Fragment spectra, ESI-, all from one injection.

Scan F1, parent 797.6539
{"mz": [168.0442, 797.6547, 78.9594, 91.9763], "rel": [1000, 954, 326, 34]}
C46H90N2O6P-; most likely C46H91N2O6P as [M-H]-. No structure assigned. Estimated probability 0.88. Observed at 882 s. Collision energy 27.5.
Peak assignments: 78.9594 O3P- | 168.0442 C4H11NO4P- | 797.6547 C46H90N2O6P- (precursor)

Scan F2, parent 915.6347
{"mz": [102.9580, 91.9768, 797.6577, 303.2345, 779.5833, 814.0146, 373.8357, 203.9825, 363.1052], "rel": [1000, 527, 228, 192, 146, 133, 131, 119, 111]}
Tentative composition C48H94ClN2NaO8P-. Another ion of the same compound would help confirm this. Estimated probability 0.62. Observed at 882 s. Collision energy 27.5.
Peak assignments: 303.2345 C20H31O2-

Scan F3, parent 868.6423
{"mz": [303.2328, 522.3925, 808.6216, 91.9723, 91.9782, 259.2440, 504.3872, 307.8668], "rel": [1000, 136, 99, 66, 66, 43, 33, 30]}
Likely the lipid PC O-40:4 (C48H90NO7P, [M+HCOO]-). Estimated probability 0.71. Observed at 888 s. Collision energy 27.5.
Peak assignments: 259.2440 C19H31- | 303.2328 C20H31O2- | 522.3925 C27H57NO6P- | 808.6216 C47H87NO7P- loss of C2H4O2

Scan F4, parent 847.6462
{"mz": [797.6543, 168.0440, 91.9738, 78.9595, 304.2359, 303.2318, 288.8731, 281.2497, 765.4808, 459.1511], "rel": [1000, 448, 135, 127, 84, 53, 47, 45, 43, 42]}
Tentatively the lipid SM 42:2;O2 (C47H93N2O6P, [M+Cl]-). Estimated probability 0.53. Observed at 888 s. Collision energy 27.5.
Peak assignments: 281.2497 C18H33O2-

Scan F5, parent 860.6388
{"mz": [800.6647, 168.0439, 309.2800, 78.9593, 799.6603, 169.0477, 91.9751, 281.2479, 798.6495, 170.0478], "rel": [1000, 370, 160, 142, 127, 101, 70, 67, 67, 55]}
Tentative composition C47H91NO10P-. The spectrum may be mixed. Observed at 888 s. Collision energy 27.5.

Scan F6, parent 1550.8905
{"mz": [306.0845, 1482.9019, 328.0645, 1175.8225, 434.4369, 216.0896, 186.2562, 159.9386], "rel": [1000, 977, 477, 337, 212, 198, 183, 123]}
[M-H+HCOONa]- of C73H133N3O27; a weak lead is CCCCCCCCCCCCCC=CC(O)C(COC1OC(CO)C(OC2OC(CO)C(OC3OC(CO)C(O)C(O)C3NC(C)=O)C(OC3(C(=O)O)CC(O)C(NC(=O)CO)C(C(O)C(O)CO)O3)C2O)C(O)C1O)NC(=O)CCCCCCCCCCCCCCCCCCCCCCC or something close to it. Another ion of the same compound would help confirm this. Estimated probability 0.51. Observed at 888 s. Collision energy 27.5.
Peak assignments: 216.0896 C9H14NO5-

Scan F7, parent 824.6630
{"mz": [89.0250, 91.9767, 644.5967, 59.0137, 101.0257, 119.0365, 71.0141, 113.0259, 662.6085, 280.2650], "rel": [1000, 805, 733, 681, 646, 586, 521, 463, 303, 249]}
Likely the lipid HexCer 42:2;O3 (C48H91NO9, [M-H]-). Estimated probability 0.87. Observed at 888 s. Collision energy 27.5.
Peak assignments: 59.0137 C2H3O2- | 71.0141 C3H3O2- | 89.0250 C3H5O3- | 101.0257 C4H5O3- | 113.0259 C5H5O3- | 119.0365 C4H7O4- | 280.2650 C18H34NO- | 644.5967 C42H78NO3- loss of C6H12O6 | 662.6085 C42H80NO4- loss of C6H10O5

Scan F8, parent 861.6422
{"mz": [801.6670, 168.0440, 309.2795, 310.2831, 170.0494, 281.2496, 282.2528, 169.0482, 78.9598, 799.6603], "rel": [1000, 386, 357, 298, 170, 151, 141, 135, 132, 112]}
Composition C47H91NO10P-; not identified further. Class: Glycerophospholipids. The selected precursor is its M+1 isotope peak. Estimated probability 0.91. The spectrum may be mixed. Observed at 889 s. Collision energy 27.5.

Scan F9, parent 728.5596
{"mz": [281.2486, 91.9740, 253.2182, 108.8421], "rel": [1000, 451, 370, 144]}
C41H79NO7P-; most likely C41H80NO7P as [M-H]-. No structure assigned. Class: Glycerophospholipids. Estimated probability 0.75. Observed at 889 s. Collision energy 27.5.
Peak assignments: 253.2182 C16H29O2- | 281.2486 C18H33O2-

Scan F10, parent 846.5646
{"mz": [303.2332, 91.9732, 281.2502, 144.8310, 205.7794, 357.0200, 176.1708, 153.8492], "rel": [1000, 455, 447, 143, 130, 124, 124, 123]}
Tentative composition C48H81NO9P-. Estimated probability 0.59. Observed at 889 s. Collision energy 27.5.
Peak assignments: 281.2502 C18H33O2- | 303.2332 C20H31O2-

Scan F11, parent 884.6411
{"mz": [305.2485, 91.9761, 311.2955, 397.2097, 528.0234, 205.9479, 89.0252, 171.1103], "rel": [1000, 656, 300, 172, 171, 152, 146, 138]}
C49H91NO10P-; most likely C48H90NO8P as [M+HCOO]-. No structure assigned. Class: Glycerophospholipids. Estimated probability 0.84. Observed at 889 s. Collision energy 27.5.
Peak assignments: 89.0252 C3H5O3- | 305.2485 C20H33O2- | 311.2955 C20H39O2-

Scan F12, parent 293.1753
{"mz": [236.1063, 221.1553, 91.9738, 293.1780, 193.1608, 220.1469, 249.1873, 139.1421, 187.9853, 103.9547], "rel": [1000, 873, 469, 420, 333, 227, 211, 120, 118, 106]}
Likely CC(C)(C)C1=CC(O)(CCC(=O)O)C=C(C(C)(C)C)C1=O or a close isomer (C17H26O4, [M-H]-). Class: Prenol lipids. Estimated probability 0.78. Observed at 891 s. Collision energy 27.5.
Chance of each structure for C17H26O4 [M-H]-: CC(C)(C)C1=CC(O)(CCC(=O)O)C=C(C(C)(C)C)C1=O 42% | other 58%
Peak assignments: 193.1608 C13H21O- loss of C4H4O3 | 221.1553 C14H21O2- loss of C3H4O2 | 249.1873 C16H25O2- loss of CO2 | 293.1780 C17H25O4- (precursor)

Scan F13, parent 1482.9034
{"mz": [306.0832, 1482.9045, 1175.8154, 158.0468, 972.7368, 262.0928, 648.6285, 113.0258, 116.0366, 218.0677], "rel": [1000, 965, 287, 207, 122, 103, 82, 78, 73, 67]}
Tentative composition C73H132N3O27-. Estimated probability 0.86. Observed at 894 s. Collision energy 27.5.
Peak assignments: 113.0258 C5H5O3- | 116.0366 C4H6NO3- | 158.0468 C6H8NO4- | 218.0677 C8H12NO6- | 262.0928 C10H16NO7- | 306.0832 C11H16NO9- | 1482.9045 C73H132N3O27- (precursor)

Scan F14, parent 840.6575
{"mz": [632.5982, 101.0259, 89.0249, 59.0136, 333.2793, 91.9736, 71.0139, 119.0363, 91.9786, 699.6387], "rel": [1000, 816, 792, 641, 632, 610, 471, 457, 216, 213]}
Tentative composition C48H90NO10-. Estimated probability 0.65. Observed at 894 s. Collision energy 27.5.
Peak assignments: 59.0136 C2H3O2- | 71.0139 C3H3O2- | 89.0249 C3H5O3- | 101.0259 C4H5O3- | 119.0363 C4H7O4- | 333.2793 C22H37O2- | 632.5982 C41H78NO3-

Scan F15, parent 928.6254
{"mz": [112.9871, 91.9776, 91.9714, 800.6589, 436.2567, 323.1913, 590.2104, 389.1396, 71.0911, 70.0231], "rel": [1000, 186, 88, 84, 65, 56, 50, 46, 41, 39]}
Tentative composition C48H92NNaO12P-. Another ion of the same compound would help confirm this. Estimated probability 0.80. Observed at 895 s. Collision energy 27.5.

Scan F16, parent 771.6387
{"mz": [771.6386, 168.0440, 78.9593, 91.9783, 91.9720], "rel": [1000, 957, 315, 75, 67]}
C44H88N2O6P-; most likely C44H89N2O6P as [M-H]-. No structure assigned. Class: Sphingolipids. Estimated probability 0.82. Observed at 899 s. Collision energy 27.5.
Peak assignments: 78.9593 O3P- | 168.0440 C4H11NO4P- | 771.6386 C44H88N2O6P- (precursor)

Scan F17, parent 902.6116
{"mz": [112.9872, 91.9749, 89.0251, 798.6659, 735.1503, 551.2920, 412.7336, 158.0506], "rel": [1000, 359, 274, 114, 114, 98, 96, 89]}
Tentative composition C46H90NNaO12P-. Another ion of the same compound would help confirm this. Estimated probability 0.65. Observed at 899 s. Collision energy 27.5.
Peak assignments: 89.0251 C3H5O3-

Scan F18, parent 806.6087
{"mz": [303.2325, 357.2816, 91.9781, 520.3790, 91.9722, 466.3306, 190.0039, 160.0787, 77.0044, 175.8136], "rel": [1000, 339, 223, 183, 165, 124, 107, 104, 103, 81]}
C47H85NO7P-; most likely C47H86NO7P as [M-H]-. No structure assigned. Class: Glycerophospholipids. A better scan would help confirm this. Estimated probability 0.78. Observed at 899 s. Collision energy 27.5.
Peak assignments: 160.0787 C10H10NO- | 303.2325 C20H31O2- | 357.2816 C24H37O2- | 466.3306 C23H49NO6P- | 520.3790 C27H55NO6P-

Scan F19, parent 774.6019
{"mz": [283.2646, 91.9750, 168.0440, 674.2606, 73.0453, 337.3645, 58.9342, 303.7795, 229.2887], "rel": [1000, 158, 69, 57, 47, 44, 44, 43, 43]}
C43H85NO8P-; most likely C43H86NO8P as [M-H]-. No structure assigned. Class: Glycerophospholipids. Estimated probability 0.71. Observed at 899 s. Collision energy 27.5.
Chance of each structure for C43H86NO8P [M-H]-: 1,2-Distearoyl-glycero-3-phospho-N,N-dimethylethanolamine, CCCCCCCCCCCCCCCCCC(=O)OCC(COP(=O)(O)OCCN(C)C)OC(=O)CCCCCCCCCCCCCCCCC 39% | other 61%
Peak assignments: 168.0440 C4H11NO4P- | 283.2646 C18H35O2-

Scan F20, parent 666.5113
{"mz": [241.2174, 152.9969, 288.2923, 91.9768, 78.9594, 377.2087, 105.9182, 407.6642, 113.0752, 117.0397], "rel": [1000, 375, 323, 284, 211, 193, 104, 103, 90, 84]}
Formula candidates: C35H73NO8P- 0.36. Observed at 899 s. Collision energy 27.5.

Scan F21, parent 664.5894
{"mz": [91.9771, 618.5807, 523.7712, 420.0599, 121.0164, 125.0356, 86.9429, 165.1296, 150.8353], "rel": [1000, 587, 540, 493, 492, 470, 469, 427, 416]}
Tentative composition C41H78NO5-. Some main peaks are unassigned, so the spectrum may be mixed. Observed at 902 s. Collision energy 27.5.

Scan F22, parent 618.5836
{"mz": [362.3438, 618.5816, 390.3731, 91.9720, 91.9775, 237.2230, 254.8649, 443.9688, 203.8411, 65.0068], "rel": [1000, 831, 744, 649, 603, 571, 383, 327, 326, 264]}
Likely the lipid Cer 40:2;O2 (C40H77NO3, [M-H]-). Observed at 902 s. Collision energy 27.5.

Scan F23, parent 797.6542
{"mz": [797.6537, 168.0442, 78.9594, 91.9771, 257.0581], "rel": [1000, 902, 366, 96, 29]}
Likely the lipid SM 41:2;O2 (C46H91N2O6P, [M-H]-). Estimated probability 0.85. Observed at 905 s. Collision energy 27.5.
Peak assignments: 78.9594 O3P- | 168.0442 C4H11NO4P- | 797.6537 C46H90N2O6P- (precursor)

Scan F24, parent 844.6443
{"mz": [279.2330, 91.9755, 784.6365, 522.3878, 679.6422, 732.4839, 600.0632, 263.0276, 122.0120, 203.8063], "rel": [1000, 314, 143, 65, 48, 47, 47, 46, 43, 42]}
Tentatively the lipid PC O-38:2 (C46H90NO7P, [M+HCOO]-). Estimated probability 0.69. Observed at 905 s. Collision energy 27.5.
Peak assignments: 279.2330 C18H31O2-

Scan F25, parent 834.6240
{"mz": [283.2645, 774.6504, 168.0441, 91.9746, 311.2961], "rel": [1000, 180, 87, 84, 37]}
Likely the lipid PC 36:0 (C44H88NO8P, [M+HCOO]-). Estimated probability 0.73. Observed at 911 s. Collision energy 27.5.
Peak assignments: 168.0441 C4H11NO4P- | 283.2645 C18H35O2-

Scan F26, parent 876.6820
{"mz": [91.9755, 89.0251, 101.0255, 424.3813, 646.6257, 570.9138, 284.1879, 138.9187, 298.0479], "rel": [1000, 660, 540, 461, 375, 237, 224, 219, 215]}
Tentative composition C48H94NO12-. Another ion of the same compound would help confirm this. Estimated probability 0.72. Observed at 911 s. Collision energy 27.5.
Peak assignments: 89.0251 C3H5O3- | 101.0255 C4H5O3- | 284.1879 C15H26NO4- | 424.3813 C26H50NO3-

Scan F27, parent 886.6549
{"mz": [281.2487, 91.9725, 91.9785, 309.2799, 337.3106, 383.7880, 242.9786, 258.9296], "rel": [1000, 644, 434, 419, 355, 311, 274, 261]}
Composition C49H93NO10P-; not identified further. Observed at 912 s. Collision energy 27.5.

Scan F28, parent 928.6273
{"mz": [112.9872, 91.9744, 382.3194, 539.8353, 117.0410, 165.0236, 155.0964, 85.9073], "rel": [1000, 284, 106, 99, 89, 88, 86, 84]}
Tentative composition C48H92NNaO12P-. Another ion of the same compound would help confirm this. Estimated probability 0.62. Observed at 918 s. Collision energy 27.5.

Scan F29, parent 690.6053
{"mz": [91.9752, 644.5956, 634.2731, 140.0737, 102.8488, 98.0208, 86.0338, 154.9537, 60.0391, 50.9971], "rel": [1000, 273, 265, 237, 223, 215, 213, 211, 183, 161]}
Tentative composition C43H80NO5-. A better scan would help confirm this. Some main peaks are unassigned, so the spectrum may be mixed. Observed at 918 s. Collision energy 27.5.

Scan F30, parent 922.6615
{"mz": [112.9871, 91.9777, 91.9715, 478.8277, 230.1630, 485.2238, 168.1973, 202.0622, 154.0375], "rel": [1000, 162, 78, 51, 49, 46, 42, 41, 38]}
Likely the lipid HexCer 42:2;O2 (C48H91NO8, [M+CF3COO]-). Another ion of the same compound would help confirm this. Estimated probability 0.87. Observed at 920 s. Collision energy 27.5.

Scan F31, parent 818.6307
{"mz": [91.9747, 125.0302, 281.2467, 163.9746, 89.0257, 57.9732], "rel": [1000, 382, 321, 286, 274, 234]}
Likely the lipid HexCer 40:1;O2 (C46H89NO8, [M+Cl]-). Another ion of the same compound would help confirm this. Estimated probability 0.89. Observed at 921 s. Collision energy 27.5.
Peak assignments: 89.0257 C3H5O3-

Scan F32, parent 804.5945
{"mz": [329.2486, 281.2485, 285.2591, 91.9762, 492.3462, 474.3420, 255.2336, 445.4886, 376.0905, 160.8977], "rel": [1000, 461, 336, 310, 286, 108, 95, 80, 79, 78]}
Tentative composition C45H81F3NO7-. Another ion of the same compound would help confirm this. Estimated probability 0.62. Observed at 923 s. Collision energy 27.5.
Peak assignments: 255.2336 C16H31O2-

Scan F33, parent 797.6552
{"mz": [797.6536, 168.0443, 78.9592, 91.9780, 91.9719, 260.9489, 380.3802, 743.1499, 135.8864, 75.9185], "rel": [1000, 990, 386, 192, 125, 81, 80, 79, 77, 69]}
Likely the lipid SM 41:2;O2 (C46H91N2O6P, [M-H]-). Estimated probability 0.82. Observed at 925 s. Collision energy 27.5.
Peak assignments: 78.9592 O3P- | 168.0443 C4H11NO4P- | 797.6536 C46H90N2O6P- (precursor)

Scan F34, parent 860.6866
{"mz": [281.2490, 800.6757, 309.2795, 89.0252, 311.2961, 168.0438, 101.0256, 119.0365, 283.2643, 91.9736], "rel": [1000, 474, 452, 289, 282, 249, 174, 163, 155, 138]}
Fragments with one fitting formula: 89.0252 C3H5O3-. Often a marker: 89.0252 (lactate); isomers are possible. The spectrum may be mixed. Observed at 926 s. Collision energy 27.5.

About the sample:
Species: Mus musculus
Acquired on: Thermo Q Exactive Orbitrap
Study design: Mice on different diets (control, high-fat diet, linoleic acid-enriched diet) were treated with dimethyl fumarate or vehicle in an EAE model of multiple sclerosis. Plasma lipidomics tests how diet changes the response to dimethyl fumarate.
Run details: medium: linoleic acid-enriched diet; treatment: dimethyl fumarate; material: blood plasma; chromatography: Reversed phase; Thermo Acclaim C30 (150 x 2.1mm,3um); diet: LA
Dataset: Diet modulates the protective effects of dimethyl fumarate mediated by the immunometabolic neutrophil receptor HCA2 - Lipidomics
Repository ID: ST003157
